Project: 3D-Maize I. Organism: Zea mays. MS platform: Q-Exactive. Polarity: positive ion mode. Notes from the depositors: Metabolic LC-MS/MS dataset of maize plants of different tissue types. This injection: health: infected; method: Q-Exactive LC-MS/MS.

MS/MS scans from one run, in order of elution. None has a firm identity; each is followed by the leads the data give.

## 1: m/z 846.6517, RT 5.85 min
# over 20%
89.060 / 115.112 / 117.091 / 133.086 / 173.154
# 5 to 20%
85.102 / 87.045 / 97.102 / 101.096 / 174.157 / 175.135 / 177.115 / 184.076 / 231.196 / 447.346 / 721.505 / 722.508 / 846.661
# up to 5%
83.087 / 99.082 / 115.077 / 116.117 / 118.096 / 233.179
Ion C43H92NO14+, likely [M+NH4]+ of C43H88O14; structure open. Class: Organooxygen compounds.
Peak assignments: 846.661 = C43H92NO14+ precursor; 447.346 = C28H47O4+; 231.196 = C13H27O3+; 184.076 = C12H10NO+; 173.154 = C10H21O2+; 133.086 = C6H13O3+; 117.091 = C6H13O2+; 115.112 = C7H15O+; 101.096 = C6H13O+; 97.102 = C7H13+; 89.060 = C4H9O2+; 87.045 = C4H7O2+; 85.102 = C6H13+
Ranked candidates for C43H88O14 [M+NH4]+: CCCCOC(C)COC(C)COC(C)COC(C)COC(C)COC(C)COC(C)COC(C)COC(C)COC(C)COC(C)COC(C)COC(C)CO 5%; CCCCOCC(C)OCC(C)OCC(C)OCC(C)OCC(C)OCC(C)OCC(C)OCC(C)OCC(C)OCC(C)OCC(C)OCC(C)OCC(C)O (in silico) 4%; CCCCOCCCOCCCOCCCOCCCOCCCOCCCOCCCOCCCOCCCOCCCOCCCOCCCOCCCO 3%; other 88%

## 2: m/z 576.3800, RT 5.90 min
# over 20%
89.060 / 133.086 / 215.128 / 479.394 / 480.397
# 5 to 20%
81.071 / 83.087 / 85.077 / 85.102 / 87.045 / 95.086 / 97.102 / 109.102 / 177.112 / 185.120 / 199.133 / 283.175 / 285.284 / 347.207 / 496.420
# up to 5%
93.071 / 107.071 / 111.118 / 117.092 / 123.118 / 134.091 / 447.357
[M+NH4]+ of C26H54O10S; a weak lead is CCCCCCCCCCCCCCOCCOCCOCCOCCOCCOCCOS(=O)(=O)O or something close to it.
Peak assignments: 479.394 = C26H55O7+; 283.175 = C12H27O7+; 215.128 = C11H19O4+; 199.133 = C11H19O3+; 185.120 = C13H15N+•; 177.112 = C8H17O4+; 133.086 = C6H13O3+; 109.102 = C8H13+; 97.102 = C7H13+; 95.086 = C7H11+; 89.060 = C4H9O2+; 87.045 = C4H7O2+; 85.102 = C6H13+; 81.071 = C6H9+
Ranked candidates for C26H54O10S [M+NH4]+: CCCCCCCCCCCCCCOCCOCCOCCOCCOCCOCCOS(=O)(=O)O 52%; other 48%

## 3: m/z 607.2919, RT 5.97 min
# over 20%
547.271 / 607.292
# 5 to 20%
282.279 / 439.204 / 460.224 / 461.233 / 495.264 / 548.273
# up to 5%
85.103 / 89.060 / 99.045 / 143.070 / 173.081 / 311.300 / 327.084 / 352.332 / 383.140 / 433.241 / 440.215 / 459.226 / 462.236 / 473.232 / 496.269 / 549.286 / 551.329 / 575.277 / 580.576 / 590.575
Ion formula probably C36H39N4O5+.
Peak assignments: 607.292 = C36H39N4O5+ precursor; 549.286 = C34H37N4O3+; 547.271 = C34H35N4O3+; 495.264 = C32H35N2O3+; 460.224 = C27H30N3O4+; 439.204 = C28H27N2O3+; 383.140 = C24H19N2O3+; 173.081 = C8H13O4+; 143.070 = C7H11O3+

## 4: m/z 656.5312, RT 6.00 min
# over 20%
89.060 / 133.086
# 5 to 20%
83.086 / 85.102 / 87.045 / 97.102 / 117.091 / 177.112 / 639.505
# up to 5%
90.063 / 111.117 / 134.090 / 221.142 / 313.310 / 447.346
[M+NH4]+ of C34H70O10; a weak lead is CCCCCCCCCCCCCCCCOCCOCCOCCOCCOCCOCCOCCOCCOCCO or something close to it. Class: Organooxygen compounds.
Peak assignments: 639.505 = C34H71O10+; 313.310 = C20H41O2+; 117.091 = C6H13O2+; 111.117 = C8H15+; 97.102 = C7H13+; 87.045 = C4H7O2+; 85.102 = C6H13+; 83.086 = C6H11+
Ranked candidates for C34H70O10 [M+NH4]+: CCCCCCCCCCCCCCCCOCCOCCOCCOCCOCCOCCOCCOCCOCCO 67%; other 33%

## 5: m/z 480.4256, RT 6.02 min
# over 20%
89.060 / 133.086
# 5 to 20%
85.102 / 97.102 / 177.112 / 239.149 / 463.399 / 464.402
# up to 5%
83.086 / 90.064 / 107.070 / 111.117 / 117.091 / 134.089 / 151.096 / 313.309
[M+NH4]+ of C26H54O6; a weak lead is 2-[2-[2-[2-(2-hexadecoxyethoxy)ethoxy]ethoxy]ethoxy]ethanol, CCCCCCCCCCCCCCCCOCCOCCOCCOCCOCCO or something close to it.
Peak assignments: 463.399 = C26H55O6+; 239.149 = C10H23O6+; 151.096 = C6H15O4+; 117.091 = C6H13O2+; 97.102 = C7H13+; 85.102 = C6H13+; 83.086 = C6H11+
Ranked candidates for C26H54O6 [M+NH4]+: 2-[2-[2-[2-(2-hexadecoxyethoxy)ethoxy]ethoxy]ethoxy]ethanol, CCCCCCCCCCCCCCCCOCCOCCOCCOCCOCCO 57%; other 43%

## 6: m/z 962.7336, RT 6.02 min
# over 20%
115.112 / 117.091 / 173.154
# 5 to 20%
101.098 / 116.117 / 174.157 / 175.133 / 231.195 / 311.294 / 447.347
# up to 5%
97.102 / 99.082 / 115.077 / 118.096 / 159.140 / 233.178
Ion formula probably C49H104NO16+.
Peak assignments: 447.347 = C28H47O4+; 311.294 = C20H39O2+; 231.195 = C13H27O3+; 175.133 = C9H19O3+; 173.154 = C10H21O2+; 117.091 = C6H13O2+; 115.112 = C7H15O+; 97.102 = C7H13+
Ranked candidates for C49H100O16 [M+NH4]+: CCCCOCC(C)OCC(C)OCC(C)OCC(C)OCC(C)OCC(C)OCC(C)OCC(C)OCC(C)OCC(C)OCC(C)OCC(C)OCC(C)OCC(C)OCC(C)O (in silico) 13%; other 87%

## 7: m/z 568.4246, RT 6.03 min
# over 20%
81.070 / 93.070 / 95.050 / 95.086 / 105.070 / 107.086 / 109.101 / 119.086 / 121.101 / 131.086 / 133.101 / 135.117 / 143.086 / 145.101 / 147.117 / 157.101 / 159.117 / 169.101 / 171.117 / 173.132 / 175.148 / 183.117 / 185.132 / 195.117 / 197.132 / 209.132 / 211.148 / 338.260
Fragments with one fitting formula: 173.132 C13H17+, 171.117 C13H15+, 169.101 C13H13+, 159.117 C12H15+, 157.101 C12H13+, 147.117 C11H15+, 145.101 C11H13+, 143.086 C11H11+, 135.117 C10H15+, 133.101 C10H13+, 131.086 C10H11+, 121.101 C9H13+, 119.086 C9H11+, 109.101 C8H13+, 107.086 C8H11+, 105.070 C8H9+, 95.086 C7H11+, 95.050 C6H7O+, 93.070 C7H9+, 81.070 C6H9+. No formula scored well. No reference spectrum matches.

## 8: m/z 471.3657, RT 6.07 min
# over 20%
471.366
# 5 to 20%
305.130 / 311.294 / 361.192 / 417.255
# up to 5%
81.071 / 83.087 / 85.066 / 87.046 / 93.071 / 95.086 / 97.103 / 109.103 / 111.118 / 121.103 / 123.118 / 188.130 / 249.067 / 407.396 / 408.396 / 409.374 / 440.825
Ion formula probably C25H52NaO6+. This ion alone may not settle the call.

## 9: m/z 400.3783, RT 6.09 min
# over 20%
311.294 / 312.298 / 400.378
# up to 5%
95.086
[M]+ of C24H50NO3; a weak lead is 2-hydroxyethyl-dimethyl-(2-octadecanoyloxyethyl)azanium, CCCCCCCCCCCCCCCCCC(=O)OCC[N+](C)(C)CCO or something close to it.
Peak assignments: 400.378 = C24H50NO3+ precursor; 311.294 = C20H39O2+
Ranked candidates for C24H50NO3 [M]+: 2-hydroxyethyl-dimethyl-(2-octadecanoyloxyethyl)azanium, CCCCCCCCCCCCCCCCCC(=O)OCC[N+](C)(C)CCO 59%; other 41%

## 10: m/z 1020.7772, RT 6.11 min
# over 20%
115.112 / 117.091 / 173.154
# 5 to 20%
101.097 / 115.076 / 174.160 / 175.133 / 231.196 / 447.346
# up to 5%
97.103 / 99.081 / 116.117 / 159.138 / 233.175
Ion formula probably C52H110NO17+.
Peak assignments: 447.346 = C28H47O4+; 233.175 = C12H25O4+; 231.196 = C13H27O3+; 175.133 = C9H19O3+; 173.154 = C10H21O2+; 159.138 = C9H19O2+; 117.091 = C6H13O2+; 115.112 = C7H15O+; 115.076 = C6H11O2+; 101.097 = C6H13O+; 99.081 = C6H11O+
Ranked candidates for C52H106O17 [M+NH4]+: CCCCOCC(C)OCC(C)OCC(C)OCC(C)OCC(C)OCC(C)OCC(C)OCC(C)OCC(C)OCC(C)OCC(C)OCC(C)OCC(C)OCC(C)OCC(C)OCC(C)O 48%; other 52%

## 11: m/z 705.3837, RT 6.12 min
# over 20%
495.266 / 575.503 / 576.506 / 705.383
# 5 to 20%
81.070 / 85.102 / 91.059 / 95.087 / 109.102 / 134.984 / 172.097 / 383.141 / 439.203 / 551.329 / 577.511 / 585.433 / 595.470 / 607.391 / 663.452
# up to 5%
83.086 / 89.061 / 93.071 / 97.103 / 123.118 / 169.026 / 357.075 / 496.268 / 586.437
Fragments with one fitting formula: 109.102 C8H13+, 85.102 C6H13+, 83.086 C6H11+, 81.070 C6H9+. No formula scored well. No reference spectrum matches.

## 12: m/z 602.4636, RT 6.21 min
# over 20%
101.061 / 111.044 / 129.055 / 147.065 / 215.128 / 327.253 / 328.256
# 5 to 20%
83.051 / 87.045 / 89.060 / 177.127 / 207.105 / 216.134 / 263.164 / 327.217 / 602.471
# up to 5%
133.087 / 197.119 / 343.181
Ion C33H64NO8+, likely [M+NH4]+ of C33H60O8; structure open.
Peak assignments: 602.471 = C33H64NO8+ precursor; 327.253 = C19H35O4+; 327.217 = C18H31O5+; 263.164 = C16H23O3+; 215.128 = C11H19O4+; 207.105 = C15H13N+•; 177.127 = C12H17O+; 147.065 = C6H11O4+; 129.055 = C6H9O3+; 111.044 = C6H7O2+
Ranked candidates for C33H60O8 [M+NH4]+: CCCCC(CC)COC(=O)CCCCC(=O)OCC(C)(C)COC(=O)CCCCC(=O)OCC(CC)CCCC (in silico) 11%; other 89%

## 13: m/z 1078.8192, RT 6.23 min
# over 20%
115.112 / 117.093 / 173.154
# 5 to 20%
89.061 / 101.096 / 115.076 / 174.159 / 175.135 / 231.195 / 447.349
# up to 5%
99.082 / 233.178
Fragments with one fitting formula: 115.076 C6H11O2+, 101.096 C6H13O+. No formula scored well. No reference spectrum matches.

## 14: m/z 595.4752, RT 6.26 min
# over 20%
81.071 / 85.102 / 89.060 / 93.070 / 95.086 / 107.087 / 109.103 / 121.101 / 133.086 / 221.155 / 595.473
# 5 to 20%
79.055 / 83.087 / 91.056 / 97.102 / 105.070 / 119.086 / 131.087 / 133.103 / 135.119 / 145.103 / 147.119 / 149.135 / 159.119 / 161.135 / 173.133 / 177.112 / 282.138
Ion formula probably C39H63O4+. This ion alone may not settle the call.
Peak assignments: 595.473 = C39H63O4+ precursor; 221.155 = C14H21O2+; 173.133 = C13H17+; 121.101 = C9H13+; 119.086 = C9H11+; 105.070 = C8H9+; 97.102 = C7H13+; 95.086 = C7H11+; 93.070 = C7H9+; 85.102 = C6H13+; 81.071 = C6H9+; 79.055 = C6H7+

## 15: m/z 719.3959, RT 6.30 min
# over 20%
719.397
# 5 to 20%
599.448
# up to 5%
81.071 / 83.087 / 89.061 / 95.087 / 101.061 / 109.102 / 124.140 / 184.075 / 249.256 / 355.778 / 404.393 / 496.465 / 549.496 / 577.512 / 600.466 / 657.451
Fragments with one fitting formula: 109.102 C8H13+, 101.061 C5H9O2+, 89.061 C4H9O2+, 83.087 C6H11+. No formula scored well. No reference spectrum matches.

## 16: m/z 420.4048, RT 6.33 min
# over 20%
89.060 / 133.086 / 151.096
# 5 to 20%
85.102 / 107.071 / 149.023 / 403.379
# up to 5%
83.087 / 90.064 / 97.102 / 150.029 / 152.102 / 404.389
[M+NH4]+ of C24H50O4; a weak lead is 2-[2-(2-octadecoxyethoxy)ethoxy]ethanol, CCCCCCCCCCCCCCCCCCOCCOCCOCCO or something close to it.
Peak assignments: 403.379 = C24H51O4+; 151.096 = C6H15O4+; 107.071 = C4H11O3+; 97.102 = C7H13+; 85.102 = C6H13+
Ranked candidates for C24H50O4 [M+NH4]+: 2-[2-(2-octadecoxyethoxy)ethoxy]ethanol, CCCCCCCCCCCCCCCCCCOCCOCCOCCO 66%; CC(C)CCCCCCCCCCCCCCCOCCOCCOCCO (in silico) 3%; other 31%

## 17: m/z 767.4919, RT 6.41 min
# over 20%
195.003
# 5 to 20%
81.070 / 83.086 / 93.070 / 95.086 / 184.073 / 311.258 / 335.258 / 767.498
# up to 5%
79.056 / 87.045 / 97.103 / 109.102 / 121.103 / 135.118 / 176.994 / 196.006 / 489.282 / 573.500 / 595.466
Fragments with one fitting formula: 95.086 C7H11+, 93.070 C7H9+, 83.086 C6H11+, 81.070 C6H9+. No formula scored well. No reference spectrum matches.

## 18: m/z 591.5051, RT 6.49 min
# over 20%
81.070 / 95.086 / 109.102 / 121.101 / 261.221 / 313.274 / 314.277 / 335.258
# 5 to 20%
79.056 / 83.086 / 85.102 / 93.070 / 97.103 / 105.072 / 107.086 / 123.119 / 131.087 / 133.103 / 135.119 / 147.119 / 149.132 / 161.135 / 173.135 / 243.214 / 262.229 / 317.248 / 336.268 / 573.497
Fragments with one fitting formula: 149.132 C11H17+, 121.101 C9H13+, 109.102 C8H13+, 107.086 C8H11+, 95.086 C7H11+, 93.070 C7H9+, 85.102 C6H13+, 83.086 C6H11+, 81.070 C6H9+. No formula scored well. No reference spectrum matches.

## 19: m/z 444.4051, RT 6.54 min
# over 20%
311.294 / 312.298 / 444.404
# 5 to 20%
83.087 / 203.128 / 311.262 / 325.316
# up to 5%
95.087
Formula candidates: C26H54NO4+ (45% of fragment height). Under C26H54NO4+: fragment formulas: 311.294 C20H39O2+, 203.128 C10H19O4+. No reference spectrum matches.
